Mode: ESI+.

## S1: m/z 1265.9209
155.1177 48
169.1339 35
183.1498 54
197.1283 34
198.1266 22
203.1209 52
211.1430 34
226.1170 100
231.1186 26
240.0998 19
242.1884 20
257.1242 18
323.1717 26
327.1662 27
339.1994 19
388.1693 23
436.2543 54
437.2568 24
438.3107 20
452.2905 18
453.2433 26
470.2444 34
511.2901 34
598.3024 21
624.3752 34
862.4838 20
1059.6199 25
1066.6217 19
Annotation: By mass alone: 169.1339 C9H17N2O+. No confident formula. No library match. Retention 5.2 min.

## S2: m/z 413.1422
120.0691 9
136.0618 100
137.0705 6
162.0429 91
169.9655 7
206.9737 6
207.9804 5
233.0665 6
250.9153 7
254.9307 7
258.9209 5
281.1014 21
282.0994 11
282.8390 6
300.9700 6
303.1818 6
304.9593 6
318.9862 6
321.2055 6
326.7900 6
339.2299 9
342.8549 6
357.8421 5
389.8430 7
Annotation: [M+H]+ of C15H20N6O8; best candidate, uncertain: N6-Threonylcarbamoyladenosine, CC(O)C(NC(=O)Nc1ncnc2c1ncn2C1OC(CO)C(O)C1O)C(=O)O. Likely class: Purine nucleosides. Retention 2.2 min.
Fragment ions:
  282.0994 = C14H12N5O2+
  281.1014 = C12H15N3O5+•
  233.0665 = C9H13O7+
  162.0429 = C8H6N2O2+•
  137.0705 = C7H9N2O+
  136.0618 = C5H6N5+
Ranked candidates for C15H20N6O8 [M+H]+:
  N6-Threonylcarbamoyladenosine, CC(O)C(NC(=O)Nc1ncnc2c1ncn2C1OC(CO)C(O)C1O)C(=O)O 67%
  not listed 33%

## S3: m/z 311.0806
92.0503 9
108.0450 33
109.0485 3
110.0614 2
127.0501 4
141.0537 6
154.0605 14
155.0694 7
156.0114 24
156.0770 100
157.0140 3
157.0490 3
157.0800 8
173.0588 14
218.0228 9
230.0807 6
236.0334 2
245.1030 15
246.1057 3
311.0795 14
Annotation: [M+H]+ of C12H14N4O4S, probably Sulfadimethoxine, COc1cc(NS(=O)(=O)c2ccc(N)cc2)nc(OC)n1. Likely class: Benzene and substituted derivatives. Retention 3.9 min.
Fragment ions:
  311.0795 = precursor
  245.1030 = C12H13N4O2+ (H2O2S lost)
  218.0228 = C6H8N3O4S+ (piece *S(=O)(=O)Nc1cc(OC)nc(OC)n1)
  173.0588 = C9H7N3O+•
  156.0770 = C6H10N3O2+ (piece *Nc1cc(OC)nc(OC)n1)
  156.0114 = C6H6NO2S+ (piece *S(=O)(=O)c1ccc(N)cc1)
  108.0450 = C6H6NO+
  92.0503 = C6H6N+ (piece *c1ccc(N)cc1)
Ranked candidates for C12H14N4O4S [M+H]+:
  Sulfadimethoxine, COc1cc(NS(=O)(=O)c2ccc(N)cc2)nc(OC)n1 79%
  sulphamoprine, COc1cc(OC)nc(NS(=O)(=O)c2ccc(N)cc2)n1 9%
  Sulfadoxine, COc1ncnc(NS(=O)(=O)c2ccc(N)cc2)c1OC 5%
  not listed 7%

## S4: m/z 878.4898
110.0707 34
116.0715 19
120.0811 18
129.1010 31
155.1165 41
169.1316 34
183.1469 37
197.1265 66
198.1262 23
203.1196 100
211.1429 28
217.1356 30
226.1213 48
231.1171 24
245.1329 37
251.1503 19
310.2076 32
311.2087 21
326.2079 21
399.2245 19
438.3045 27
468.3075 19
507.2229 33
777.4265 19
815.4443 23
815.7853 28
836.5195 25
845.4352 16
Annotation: By mass alone: 120.0811 C8H10N+, 116.0715 C5H10NO2+. Often a marker: 120.0811 (phenylalanine immonium); isomers are possible. No confident formula. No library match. Retention 4.8 min.

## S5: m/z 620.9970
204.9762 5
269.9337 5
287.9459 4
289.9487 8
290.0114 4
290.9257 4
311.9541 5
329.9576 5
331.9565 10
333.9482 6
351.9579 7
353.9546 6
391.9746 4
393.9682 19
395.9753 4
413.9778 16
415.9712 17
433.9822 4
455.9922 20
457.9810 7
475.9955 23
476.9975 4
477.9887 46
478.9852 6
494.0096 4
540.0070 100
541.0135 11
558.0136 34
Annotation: Likely inorganic or metal-containing ion. Retention 3.1 min.

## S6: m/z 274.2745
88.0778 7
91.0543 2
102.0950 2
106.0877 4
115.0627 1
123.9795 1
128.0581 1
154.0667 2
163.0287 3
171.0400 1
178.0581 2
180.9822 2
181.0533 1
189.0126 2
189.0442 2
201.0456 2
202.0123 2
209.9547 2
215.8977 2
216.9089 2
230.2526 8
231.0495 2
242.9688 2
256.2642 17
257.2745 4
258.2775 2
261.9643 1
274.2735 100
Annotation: Tentative composition C16H36NO2+. Retention 5.3 min.

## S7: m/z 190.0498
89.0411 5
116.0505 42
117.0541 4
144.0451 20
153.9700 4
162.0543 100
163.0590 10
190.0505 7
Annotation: Composition C10H8NO3+; not identified further. This scan alone may not settle the call. Retention 1.3 min.

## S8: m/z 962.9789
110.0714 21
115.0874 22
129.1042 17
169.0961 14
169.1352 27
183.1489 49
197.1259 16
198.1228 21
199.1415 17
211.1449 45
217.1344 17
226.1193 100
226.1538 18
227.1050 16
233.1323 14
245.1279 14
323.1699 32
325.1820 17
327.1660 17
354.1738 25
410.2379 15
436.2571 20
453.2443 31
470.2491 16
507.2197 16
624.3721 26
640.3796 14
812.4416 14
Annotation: By mass alone: 115.0874 C5H11N2O+, 110.0714 C5H8N3+. Often a marker: 110.0714 (histidine immonium); isomers are possible. No confident formula. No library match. Retention 5.0 min.

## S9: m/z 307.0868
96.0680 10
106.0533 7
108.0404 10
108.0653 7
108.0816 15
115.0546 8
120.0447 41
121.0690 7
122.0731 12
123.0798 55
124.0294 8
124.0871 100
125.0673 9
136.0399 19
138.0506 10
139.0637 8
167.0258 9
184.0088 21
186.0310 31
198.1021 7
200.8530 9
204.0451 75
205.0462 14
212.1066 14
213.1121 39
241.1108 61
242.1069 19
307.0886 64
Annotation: By mass alone: 124.0871 C6H10N3+, 115.0546 C9H7+, 108.0816 C7H10N+, 108.0653 C3H10NO3+. No confident formula. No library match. Retention 2.6 min.

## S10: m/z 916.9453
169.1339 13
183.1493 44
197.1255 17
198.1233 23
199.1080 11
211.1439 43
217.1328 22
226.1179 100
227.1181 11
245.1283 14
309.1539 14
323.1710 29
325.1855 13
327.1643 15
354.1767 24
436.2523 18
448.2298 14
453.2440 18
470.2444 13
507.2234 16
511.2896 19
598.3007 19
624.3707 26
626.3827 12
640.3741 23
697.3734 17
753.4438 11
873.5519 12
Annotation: By mass alone: 169.1339 C9H17N2O+. No confident formula. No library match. Retention 5.1 min.

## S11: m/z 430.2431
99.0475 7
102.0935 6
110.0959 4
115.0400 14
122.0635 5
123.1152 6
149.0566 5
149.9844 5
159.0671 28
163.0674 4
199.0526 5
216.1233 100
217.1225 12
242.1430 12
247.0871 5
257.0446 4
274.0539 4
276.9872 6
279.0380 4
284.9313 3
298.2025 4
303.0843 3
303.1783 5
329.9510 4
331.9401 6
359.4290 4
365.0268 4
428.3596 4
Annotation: Tentative composition C21H36NO8+. This scan alone may not settle the call. Retention 3.4 min.
Fragment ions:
  217.1225 = C14H17O2+
  216.1233 = C10H18NO4+
  115.0400 = C5H7O3+

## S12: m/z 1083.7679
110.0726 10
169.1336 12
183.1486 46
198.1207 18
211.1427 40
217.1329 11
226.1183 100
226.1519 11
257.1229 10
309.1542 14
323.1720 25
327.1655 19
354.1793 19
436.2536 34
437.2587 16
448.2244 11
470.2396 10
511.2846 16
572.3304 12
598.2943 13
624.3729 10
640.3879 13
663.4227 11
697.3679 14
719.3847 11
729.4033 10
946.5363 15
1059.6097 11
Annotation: No confident formula. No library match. Retention 5.0 min.

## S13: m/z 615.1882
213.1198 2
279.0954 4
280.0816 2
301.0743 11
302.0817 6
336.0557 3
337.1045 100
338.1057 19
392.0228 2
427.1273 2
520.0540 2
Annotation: No confident formula. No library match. Retention 2.6 min.

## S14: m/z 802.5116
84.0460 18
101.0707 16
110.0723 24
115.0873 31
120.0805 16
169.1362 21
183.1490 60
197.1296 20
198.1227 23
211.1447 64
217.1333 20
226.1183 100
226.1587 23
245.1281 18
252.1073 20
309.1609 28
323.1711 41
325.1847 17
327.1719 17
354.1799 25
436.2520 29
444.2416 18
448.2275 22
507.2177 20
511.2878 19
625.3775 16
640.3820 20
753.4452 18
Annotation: By mass alone: 120.0805 C8H10N+, 115.0873 C5H11N2O+, 101.0707 C4H9N2O+. Often a marker: 120.0805 (phenylalanine immonium); isomers are possible. No confident formula. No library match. Retention 5.1 min.

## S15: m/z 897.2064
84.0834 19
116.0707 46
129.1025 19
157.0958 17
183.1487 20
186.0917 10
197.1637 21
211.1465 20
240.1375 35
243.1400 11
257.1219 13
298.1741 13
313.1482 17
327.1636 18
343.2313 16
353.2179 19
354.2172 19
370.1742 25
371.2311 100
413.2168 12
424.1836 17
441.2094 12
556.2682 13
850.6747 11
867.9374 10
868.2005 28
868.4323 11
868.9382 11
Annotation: By mass alone: 129.1025 C6H13N2O+, 116.0707 C5H10NO2+. No confident formula. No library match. Retention 3.4 min.

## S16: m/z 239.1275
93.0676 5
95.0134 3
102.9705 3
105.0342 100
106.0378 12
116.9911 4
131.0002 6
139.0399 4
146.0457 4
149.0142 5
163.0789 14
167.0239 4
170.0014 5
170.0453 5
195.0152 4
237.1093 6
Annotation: Likely formula C13H18O4 ([M+H]+, ion C13H19O4+). Likely class: Benzene and substituted derivatives. This scan alone may not settle the call. Retention 4.5 min.
Fragment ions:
  139.0399 = C7H7O3+
  105.0342 = C7H5O+
Ranked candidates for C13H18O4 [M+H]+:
  1-(2-hydroxypropoxy)propan-2-yl benzoate, CC(O)COCC(C)OC(=O)c1ccccc1 6%
  2-(2-hydroxypropoxy)propyl benzoate, CC(O)COC(C)COC(=O)c1ccccc1 5%
  3-(3-hydroxypropoxy)propyl benzoate, O=C(OCCCOCCCO)c1ccccc1 4%
  not listed 85%

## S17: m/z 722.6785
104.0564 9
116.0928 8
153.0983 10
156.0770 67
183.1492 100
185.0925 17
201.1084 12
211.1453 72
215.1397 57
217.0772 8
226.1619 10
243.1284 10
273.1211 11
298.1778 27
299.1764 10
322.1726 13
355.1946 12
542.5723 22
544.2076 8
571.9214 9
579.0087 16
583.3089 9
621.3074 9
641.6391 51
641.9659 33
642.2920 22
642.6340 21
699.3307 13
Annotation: By mass alone: 156.0770 C6H10N3O2+. Ranked ion formulas (unconfirmed): C44H88N3O4+ (54% of fragment height). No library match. Retention 3.3 min.

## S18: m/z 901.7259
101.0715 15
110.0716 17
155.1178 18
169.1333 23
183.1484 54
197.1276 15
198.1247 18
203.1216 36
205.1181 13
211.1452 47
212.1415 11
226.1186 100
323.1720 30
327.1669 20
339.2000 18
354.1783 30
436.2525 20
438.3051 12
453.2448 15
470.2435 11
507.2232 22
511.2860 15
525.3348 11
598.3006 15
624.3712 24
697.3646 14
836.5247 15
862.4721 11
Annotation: By mass alone: 110.0716 C5H8N3+, 101.0715 C4H9N2O+. Often a marker: 110.0716 (histidine immonium); isomers are possible. No confident formula. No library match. Retention 5.1 min.

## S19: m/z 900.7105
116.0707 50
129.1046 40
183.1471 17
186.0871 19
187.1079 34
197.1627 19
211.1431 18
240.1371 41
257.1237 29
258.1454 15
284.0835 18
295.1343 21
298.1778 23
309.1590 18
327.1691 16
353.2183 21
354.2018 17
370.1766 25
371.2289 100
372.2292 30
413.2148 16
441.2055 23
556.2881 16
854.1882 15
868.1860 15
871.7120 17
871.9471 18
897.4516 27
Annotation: Tentative composition C58H94NO6+. This scan alone may not settle the call. Retention 3.4 min.

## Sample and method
Organism or sample type: Homo sapiens
Acquired on: maXis
Sample: clinical group: healthy; material: breast milk; method: positive ESI, C18 RP-UPLC, maXis Impact, 10 uL injection; extract: methanol-water (4:1)
